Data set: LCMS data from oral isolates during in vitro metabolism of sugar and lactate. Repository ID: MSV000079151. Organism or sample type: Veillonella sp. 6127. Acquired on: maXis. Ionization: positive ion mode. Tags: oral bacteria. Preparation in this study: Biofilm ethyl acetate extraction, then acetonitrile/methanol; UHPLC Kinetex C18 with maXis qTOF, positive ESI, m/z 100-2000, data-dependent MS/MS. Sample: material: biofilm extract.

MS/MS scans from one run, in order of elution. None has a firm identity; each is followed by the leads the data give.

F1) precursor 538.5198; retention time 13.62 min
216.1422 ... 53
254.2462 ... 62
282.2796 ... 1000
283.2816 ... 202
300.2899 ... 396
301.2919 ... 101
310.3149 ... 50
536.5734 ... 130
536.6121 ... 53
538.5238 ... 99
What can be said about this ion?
Ion formula C34H68NO3+; adduct and structure open. A better scan would help confirm this. Estimated probability 0.95.
Fragment ions: 254.2462: C16H32NO+; 282.2796: C18H36NO+; 300.2899: C18H38NO2+; 538.5238: C34H68NO3+ precursor

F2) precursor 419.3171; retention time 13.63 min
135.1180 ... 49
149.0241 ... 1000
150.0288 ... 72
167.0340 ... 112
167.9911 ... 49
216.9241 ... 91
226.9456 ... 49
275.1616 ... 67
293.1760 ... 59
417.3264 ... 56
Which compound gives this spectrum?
Ion C26H43O4+, likely [M+H]+ of C26H42O4; structure open. Estimated probability 0.84.
Fragment ions: 135.1180: C10H15+; 149.0241: C8H5O3+; 167.0340: C8H7O4+; 275.1616: C17H23O3+; 293.1760: C17H25O4+

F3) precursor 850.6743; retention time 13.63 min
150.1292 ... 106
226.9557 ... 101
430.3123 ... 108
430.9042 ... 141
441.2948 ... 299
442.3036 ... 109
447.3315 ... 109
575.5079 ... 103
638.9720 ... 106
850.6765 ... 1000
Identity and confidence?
A weak lead: HexCer 42:1;O3, C48H93NO9, [M+Na]+. Another ion of the same compound would help confirm this. Estimated probability 0.64.
Fragment ions: 150.1292: C10H16N+; 447.3315: C24H47O7+; 575.5079: C37H67O4+; 850.6765: C48H93NNaO9+ precursor

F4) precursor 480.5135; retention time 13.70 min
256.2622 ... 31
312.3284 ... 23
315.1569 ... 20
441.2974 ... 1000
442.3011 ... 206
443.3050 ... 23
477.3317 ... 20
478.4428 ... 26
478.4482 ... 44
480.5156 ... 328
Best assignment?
Ion formula probably C32H66NO+. A better scan would help confirm this. Much of the strong signal is not assigned to this ion.

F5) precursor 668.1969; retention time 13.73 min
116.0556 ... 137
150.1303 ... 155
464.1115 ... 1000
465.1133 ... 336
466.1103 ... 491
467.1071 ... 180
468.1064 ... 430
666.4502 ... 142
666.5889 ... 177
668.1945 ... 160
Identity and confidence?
Unassigned.

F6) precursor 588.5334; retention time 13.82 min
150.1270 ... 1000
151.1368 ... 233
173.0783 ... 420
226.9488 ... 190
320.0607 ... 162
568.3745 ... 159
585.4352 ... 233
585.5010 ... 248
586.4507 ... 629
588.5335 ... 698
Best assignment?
Ion formula C36H71NNaO3+; adduct and structure open. Another ion of the same compound would help confirm this.

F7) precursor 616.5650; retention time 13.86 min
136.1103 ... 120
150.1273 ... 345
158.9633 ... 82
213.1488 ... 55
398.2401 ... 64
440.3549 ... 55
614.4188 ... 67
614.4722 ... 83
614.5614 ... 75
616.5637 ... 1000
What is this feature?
Ion formula probably C38H75NNaO3+. Another ion of the same compound would help confirm this.

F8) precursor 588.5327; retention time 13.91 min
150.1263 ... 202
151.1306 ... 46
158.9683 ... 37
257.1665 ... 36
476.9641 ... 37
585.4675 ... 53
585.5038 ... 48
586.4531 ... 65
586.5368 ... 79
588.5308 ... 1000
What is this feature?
Ion formula probably C36H71NNaO3+. Another ion of the same compound would help confirm this.

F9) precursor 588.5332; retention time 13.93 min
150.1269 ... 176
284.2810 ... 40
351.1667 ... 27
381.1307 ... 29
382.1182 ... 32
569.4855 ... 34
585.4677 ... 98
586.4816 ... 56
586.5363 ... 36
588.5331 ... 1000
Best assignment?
Ion formula probably C36H71NNaO3+. Another ion of the same compound would help confirm this.

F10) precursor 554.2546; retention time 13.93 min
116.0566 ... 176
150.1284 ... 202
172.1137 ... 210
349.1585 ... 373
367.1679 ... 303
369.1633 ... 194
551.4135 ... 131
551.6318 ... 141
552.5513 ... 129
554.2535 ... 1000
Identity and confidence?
Formula candidates: C26H40N3O8S+, score 0.09. Fragments with one fitting formula: 150.1284 C10H16N+.

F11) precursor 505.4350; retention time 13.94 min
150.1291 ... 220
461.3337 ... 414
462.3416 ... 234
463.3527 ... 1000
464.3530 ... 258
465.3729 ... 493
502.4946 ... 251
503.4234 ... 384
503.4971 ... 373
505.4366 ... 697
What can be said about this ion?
Fragments with one fitting formula: 150.1291 C10H16N+.

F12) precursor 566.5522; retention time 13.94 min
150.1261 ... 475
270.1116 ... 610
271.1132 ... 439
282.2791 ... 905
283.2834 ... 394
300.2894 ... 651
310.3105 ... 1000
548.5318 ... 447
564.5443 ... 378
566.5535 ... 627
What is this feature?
Ion formula probably C36H72NO3+.

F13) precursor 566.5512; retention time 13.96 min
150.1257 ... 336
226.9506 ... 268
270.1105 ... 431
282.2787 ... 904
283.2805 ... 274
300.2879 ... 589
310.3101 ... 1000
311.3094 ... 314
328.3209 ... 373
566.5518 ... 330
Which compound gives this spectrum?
Ion formula probably C36H72NO3+. Estimated probability 0.79.
Fragment ions: 150.1257: C10H16N+; 282.2787: C18H36NO+; 300.2879: C18H38NO2+; 310.3101: C20H40NO+; 328.3209: C20H42NO2+; 566.5518: C36H72NO3+ precursor

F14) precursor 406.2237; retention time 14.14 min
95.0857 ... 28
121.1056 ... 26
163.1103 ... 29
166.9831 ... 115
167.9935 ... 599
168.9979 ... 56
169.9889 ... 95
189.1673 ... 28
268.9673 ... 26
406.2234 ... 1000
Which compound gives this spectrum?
Ion formula probably C23H36NOS2+. Estimated probability 0.50.
Fragment ions: 95.0857: C7H11+; 163.1103: C11H15O+; 167.9935: C7H6NS2+; 189.1673: C11H25S+; 406.2234: C23H36NOS2+ precursor
Possible structures for C23H35NOS2 [M+H]+ (probability): CCCCCCCCCCCCCCCC(=O)Sc1nc2ccccc2s1 (in silico) (15%); other (85%)

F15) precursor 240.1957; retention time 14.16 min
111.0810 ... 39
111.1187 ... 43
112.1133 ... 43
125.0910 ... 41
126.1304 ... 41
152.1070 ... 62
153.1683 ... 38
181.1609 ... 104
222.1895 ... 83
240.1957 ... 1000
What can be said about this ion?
Ion formula probably C14H26NO2+. A better scan would help confirm this.

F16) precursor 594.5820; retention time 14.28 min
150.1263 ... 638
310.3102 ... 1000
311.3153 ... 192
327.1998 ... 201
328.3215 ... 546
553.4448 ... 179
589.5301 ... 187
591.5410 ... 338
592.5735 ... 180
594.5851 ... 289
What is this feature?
Formula candidates: C38H76NO3+, score 0.32.

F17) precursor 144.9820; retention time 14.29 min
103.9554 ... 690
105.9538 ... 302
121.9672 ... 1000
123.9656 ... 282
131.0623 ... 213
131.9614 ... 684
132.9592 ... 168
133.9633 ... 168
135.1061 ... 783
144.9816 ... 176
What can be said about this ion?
Likely inorganic or metal-containing ion. Estimated probability 0.80.

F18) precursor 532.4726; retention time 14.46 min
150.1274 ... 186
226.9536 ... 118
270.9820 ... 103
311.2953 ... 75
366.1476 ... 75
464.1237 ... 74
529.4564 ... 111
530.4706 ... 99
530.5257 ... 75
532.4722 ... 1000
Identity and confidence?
Ion formula probably C32H63NNaO3+. Another ion of the same compound would help confirm this.

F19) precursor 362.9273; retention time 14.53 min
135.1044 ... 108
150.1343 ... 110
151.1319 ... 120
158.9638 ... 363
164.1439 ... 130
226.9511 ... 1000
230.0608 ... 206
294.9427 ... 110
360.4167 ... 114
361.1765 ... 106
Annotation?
Likely inorganic or metal-containing ion. A better scan would help confirm this. Estimated probability 0.74.
